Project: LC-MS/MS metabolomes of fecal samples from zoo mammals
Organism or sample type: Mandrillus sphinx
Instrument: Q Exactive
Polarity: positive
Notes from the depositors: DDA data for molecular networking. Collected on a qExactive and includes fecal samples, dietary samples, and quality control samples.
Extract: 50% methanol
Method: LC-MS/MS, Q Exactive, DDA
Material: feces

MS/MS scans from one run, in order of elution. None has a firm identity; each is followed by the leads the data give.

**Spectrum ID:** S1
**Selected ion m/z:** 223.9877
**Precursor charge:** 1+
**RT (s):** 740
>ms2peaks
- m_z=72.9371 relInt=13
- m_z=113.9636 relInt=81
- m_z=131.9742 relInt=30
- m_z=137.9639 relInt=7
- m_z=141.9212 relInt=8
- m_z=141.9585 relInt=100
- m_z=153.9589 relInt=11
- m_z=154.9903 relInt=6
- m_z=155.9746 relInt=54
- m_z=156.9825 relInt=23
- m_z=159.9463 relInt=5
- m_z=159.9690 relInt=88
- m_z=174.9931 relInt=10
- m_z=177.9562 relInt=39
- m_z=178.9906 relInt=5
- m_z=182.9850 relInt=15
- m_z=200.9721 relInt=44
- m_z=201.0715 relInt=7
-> Reads as inorganic or metal-containing ion. (p = 0.80)

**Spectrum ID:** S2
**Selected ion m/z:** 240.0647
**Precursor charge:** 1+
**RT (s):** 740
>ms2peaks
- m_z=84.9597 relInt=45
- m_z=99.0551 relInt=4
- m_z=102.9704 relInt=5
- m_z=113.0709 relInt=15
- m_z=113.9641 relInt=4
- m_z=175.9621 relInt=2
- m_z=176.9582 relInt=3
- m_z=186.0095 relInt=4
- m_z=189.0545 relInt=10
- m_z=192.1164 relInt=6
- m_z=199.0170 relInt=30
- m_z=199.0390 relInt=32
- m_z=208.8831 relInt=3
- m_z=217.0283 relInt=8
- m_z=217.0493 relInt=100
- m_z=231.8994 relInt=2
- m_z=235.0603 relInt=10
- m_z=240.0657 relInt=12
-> Likely calcium adduct ion: CaC8H14N3O3+. (p = 0.84)

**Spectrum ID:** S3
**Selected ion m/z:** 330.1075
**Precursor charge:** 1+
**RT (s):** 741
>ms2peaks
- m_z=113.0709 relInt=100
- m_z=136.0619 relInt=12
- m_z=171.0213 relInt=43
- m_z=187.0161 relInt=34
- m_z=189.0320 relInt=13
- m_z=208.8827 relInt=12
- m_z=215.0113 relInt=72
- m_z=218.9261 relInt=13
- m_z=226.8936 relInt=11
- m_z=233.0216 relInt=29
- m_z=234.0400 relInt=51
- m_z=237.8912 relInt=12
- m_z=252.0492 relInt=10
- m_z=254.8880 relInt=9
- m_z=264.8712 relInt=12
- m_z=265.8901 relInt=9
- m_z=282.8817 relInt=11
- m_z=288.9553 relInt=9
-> Fragments with one fitting formula: 136.0619 C5H6N5+, 113.0709 C5H9N2O+.
